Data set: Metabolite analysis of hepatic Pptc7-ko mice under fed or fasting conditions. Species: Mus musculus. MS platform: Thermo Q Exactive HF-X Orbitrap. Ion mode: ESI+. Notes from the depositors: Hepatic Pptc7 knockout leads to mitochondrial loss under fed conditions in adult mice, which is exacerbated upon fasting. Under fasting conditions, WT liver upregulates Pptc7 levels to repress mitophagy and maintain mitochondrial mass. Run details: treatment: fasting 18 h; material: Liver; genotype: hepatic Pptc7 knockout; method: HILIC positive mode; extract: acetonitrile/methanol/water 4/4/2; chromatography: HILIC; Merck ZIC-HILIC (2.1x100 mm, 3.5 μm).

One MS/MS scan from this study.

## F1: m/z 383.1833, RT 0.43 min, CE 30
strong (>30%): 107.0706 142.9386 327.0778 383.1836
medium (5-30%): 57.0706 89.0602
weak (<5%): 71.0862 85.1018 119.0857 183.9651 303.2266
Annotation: Fragments with one fitting formula: 119.0857 C9H11+, 107.0706 C4H11O3+, 89.0602 C4H9O2+, 85.1018 C6H13+, 71.0862 C5H11+. Commonly read as 89.0602 (polyethylene glycol unit), though other structures fit. Formula: undetermined. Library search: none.
